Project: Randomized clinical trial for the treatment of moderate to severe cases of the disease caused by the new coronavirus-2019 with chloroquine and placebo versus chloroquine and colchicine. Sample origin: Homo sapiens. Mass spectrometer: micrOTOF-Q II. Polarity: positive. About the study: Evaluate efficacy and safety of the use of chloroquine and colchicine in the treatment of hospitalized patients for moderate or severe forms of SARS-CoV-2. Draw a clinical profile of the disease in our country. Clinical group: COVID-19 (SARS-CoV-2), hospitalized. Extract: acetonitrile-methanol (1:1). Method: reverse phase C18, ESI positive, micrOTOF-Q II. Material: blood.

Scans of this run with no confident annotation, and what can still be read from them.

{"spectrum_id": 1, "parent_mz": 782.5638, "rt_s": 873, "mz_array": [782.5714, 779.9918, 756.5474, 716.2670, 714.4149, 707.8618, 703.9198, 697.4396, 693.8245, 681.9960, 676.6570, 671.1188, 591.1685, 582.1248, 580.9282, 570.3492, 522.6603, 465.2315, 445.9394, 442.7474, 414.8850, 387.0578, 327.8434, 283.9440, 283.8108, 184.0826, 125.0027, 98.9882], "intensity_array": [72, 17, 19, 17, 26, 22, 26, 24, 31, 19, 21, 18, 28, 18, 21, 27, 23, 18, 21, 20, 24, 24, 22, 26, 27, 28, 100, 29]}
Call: A weak lead: PC 36:4, C44H80NO8P, [M+H]+. Some main peaks are unassigned, so the spectrum may be mixed.

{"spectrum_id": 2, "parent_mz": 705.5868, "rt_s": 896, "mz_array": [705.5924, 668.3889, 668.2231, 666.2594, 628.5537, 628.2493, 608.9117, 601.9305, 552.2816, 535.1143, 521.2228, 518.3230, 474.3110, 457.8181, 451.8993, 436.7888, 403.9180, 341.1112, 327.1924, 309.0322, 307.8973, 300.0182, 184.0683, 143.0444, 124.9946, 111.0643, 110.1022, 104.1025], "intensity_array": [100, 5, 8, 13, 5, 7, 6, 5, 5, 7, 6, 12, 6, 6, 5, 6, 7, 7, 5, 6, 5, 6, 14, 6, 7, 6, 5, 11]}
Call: Best ion formula, uncertain: C39H82N2O6P+.

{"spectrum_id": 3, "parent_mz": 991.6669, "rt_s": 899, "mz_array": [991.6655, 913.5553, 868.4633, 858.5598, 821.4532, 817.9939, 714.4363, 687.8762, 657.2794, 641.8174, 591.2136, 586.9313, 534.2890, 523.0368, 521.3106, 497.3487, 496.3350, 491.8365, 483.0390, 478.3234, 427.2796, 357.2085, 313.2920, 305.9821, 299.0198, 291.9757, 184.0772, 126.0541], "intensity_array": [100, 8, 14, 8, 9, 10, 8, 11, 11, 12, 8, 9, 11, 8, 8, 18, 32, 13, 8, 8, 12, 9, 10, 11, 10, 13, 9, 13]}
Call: Best ion formula, uncertain: C48H101N2O14P2+. This ion alone may not settle the call.

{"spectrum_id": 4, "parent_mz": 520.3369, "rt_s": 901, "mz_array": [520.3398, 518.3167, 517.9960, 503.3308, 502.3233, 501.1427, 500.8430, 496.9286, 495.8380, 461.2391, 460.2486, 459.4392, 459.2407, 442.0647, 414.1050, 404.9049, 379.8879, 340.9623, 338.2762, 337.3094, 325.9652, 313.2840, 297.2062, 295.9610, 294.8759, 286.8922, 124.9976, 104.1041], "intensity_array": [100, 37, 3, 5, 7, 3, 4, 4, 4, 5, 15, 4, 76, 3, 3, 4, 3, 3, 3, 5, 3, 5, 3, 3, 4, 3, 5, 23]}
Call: Best ion formula, uncertain: C26H51NO7P+. Some main peaks are unassigned, so the spectrum may be mixed.

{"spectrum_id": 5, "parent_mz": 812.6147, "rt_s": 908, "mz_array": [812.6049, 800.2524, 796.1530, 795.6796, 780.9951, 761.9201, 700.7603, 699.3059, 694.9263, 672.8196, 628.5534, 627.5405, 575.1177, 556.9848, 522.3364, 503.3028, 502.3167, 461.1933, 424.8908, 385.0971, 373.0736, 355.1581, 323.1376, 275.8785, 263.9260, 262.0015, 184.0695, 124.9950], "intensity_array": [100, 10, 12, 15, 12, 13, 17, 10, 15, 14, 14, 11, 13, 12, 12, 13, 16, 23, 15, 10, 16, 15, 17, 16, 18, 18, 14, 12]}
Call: Best ion formula, uncertain: C46H87NO8P+.

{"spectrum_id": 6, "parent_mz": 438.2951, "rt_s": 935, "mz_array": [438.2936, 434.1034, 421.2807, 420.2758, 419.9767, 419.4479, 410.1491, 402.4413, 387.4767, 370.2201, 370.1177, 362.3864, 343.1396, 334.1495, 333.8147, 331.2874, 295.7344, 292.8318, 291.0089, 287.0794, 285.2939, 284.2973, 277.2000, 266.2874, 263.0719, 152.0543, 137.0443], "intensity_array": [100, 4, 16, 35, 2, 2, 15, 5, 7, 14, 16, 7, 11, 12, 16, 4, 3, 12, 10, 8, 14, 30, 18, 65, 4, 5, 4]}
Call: Best ion formula, uncertain: C21H45NO6P+. Some main peaks are unassigned, so the spectrum may be mixed.

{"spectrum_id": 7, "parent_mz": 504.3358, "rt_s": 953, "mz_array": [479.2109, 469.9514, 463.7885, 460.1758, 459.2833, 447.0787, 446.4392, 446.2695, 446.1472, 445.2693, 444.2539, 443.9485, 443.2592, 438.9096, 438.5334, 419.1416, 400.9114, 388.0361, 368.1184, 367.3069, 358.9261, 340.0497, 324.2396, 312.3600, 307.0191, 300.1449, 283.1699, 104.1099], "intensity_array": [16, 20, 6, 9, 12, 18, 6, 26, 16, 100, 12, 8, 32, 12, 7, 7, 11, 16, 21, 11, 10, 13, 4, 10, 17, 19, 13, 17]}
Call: Ion formula C24H52NNaO6P+; adduct and structure open. This ion alone may not settle the call. Some main peaks are unassigned, so the spectrum may be mixed.

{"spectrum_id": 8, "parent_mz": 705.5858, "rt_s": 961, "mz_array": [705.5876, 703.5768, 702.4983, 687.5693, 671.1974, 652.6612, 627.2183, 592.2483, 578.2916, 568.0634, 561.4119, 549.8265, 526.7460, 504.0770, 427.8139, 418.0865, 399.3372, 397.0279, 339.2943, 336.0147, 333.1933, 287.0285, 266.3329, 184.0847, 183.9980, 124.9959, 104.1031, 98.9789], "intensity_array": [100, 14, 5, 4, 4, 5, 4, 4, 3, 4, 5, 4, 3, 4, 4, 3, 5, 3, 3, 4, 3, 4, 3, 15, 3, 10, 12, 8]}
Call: Best ion formula, uncertain: C39H82N2O6P+.

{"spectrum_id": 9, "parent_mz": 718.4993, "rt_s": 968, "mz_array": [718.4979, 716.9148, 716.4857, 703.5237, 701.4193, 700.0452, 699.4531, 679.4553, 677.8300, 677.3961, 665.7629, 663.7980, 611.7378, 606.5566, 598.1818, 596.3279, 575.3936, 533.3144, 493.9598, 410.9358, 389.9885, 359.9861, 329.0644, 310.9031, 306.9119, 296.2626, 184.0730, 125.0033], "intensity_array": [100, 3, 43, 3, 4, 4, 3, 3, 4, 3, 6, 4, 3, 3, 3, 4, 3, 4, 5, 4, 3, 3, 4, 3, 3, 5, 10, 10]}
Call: Formula candidates: C38H73NO9P+ (score 0.11, explains 52%).

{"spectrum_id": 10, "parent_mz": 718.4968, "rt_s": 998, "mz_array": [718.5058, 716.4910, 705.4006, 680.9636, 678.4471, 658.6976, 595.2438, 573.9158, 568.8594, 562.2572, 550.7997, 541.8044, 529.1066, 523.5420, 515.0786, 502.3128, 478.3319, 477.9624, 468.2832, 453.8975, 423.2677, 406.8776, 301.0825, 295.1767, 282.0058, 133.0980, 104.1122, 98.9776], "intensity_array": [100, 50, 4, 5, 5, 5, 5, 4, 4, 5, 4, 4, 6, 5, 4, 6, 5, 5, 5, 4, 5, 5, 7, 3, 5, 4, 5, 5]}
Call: Formula candidates: C38H73NO9P+ (score 0.12, explains 42%).

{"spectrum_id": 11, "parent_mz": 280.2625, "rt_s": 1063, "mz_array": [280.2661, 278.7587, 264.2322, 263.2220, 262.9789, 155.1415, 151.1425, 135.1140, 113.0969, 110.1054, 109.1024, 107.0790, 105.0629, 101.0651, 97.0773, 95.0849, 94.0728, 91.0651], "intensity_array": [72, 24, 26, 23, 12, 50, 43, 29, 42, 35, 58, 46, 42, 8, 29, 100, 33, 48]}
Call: Formula candidates: C18H34NO+ (score 0.50, explains 41%). Low-mass fragments fit 109.1024 C8H13+.

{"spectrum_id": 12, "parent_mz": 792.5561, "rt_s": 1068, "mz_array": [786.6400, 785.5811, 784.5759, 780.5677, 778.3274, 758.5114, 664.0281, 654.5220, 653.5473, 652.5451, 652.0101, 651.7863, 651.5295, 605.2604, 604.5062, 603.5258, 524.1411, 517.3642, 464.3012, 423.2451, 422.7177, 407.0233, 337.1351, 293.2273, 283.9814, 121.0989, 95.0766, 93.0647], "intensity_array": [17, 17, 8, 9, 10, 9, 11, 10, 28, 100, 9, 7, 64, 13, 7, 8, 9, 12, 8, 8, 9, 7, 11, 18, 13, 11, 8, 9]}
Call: Best ion formula, uncertain: C45H79NO8P+.

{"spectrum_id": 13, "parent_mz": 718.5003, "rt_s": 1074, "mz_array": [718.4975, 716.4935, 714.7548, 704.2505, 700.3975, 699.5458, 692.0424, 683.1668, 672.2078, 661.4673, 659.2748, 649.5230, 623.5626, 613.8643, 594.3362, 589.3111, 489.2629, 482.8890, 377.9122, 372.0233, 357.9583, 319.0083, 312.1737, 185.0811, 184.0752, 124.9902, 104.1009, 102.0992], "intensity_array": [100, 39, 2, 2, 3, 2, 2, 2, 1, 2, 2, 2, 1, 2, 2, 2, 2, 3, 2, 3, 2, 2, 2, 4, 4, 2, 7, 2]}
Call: Best ion formula, uncertain: C38H73NO9P+.

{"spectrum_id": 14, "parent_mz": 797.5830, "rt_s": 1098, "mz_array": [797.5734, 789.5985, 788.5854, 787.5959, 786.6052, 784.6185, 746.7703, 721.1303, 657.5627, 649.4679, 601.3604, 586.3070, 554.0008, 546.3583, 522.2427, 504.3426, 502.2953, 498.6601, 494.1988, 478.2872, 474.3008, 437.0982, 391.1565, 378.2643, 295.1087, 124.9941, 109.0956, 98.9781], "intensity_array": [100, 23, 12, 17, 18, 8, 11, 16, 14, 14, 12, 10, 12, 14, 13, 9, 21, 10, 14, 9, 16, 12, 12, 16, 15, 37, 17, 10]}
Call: Best ion formula, uncertain: C45H83NO8P+. What was isolated is the M+1 isotope of that ion.

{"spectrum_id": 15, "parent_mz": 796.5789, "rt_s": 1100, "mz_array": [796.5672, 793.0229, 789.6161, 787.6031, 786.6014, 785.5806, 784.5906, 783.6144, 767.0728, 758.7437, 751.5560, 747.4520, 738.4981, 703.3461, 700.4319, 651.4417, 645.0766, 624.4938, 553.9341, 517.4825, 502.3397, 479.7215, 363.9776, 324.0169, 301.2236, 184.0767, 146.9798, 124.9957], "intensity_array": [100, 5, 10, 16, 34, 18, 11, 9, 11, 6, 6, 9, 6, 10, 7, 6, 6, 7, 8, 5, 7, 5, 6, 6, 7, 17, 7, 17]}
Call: Best ion formula, uncertain: C45H83NO8P+.

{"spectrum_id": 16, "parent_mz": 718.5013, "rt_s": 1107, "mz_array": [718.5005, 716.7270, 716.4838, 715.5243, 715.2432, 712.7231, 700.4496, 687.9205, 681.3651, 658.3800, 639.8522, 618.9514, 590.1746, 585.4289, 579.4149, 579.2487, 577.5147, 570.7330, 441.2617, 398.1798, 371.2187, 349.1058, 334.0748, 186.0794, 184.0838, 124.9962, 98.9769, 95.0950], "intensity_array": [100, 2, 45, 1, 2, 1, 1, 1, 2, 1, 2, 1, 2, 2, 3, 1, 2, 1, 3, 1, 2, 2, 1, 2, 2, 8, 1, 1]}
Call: Formula candidates: C38H73NO9P+ (score 0.15, explains 66%).

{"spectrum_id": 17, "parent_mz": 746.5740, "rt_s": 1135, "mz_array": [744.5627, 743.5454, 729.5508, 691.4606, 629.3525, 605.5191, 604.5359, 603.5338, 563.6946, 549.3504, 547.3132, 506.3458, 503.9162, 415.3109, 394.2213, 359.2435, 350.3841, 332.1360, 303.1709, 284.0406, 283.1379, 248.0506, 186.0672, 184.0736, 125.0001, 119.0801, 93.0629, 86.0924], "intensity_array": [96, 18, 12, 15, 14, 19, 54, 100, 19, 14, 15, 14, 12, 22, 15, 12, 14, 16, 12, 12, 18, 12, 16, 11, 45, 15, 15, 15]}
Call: Mass differences fit NH3 to 729.5508. Low-mass fragments fit 119.0801 C4H11N2O2+.

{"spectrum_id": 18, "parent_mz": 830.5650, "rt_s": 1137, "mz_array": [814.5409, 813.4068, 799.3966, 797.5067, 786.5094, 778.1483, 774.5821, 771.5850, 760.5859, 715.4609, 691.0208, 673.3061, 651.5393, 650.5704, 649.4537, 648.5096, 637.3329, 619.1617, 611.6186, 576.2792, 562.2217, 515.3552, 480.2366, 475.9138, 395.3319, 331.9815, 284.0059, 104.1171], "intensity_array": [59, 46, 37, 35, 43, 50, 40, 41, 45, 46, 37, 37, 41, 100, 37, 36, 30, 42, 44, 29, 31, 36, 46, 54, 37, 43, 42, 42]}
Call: Best ion formula, uncertain: C46H82NNaO8P+. This ion alone may not settle the call.

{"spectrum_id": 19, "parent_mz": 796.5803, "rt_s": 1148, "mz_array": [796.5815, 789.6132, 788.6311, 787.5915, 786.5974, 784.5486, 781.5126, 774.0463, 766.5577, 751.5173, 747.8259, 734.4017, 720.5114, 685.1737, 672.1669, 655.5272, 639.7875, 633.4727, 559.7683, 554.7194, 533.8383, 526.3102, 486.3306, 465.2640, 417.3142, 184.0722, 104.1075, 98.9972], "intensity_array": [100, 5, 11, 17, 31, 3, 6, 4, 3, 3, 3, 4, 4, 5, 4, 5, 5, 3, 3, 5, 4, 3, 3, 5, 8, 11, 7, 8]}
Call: Best ion formula, uncertain: C45H83NO8P+.
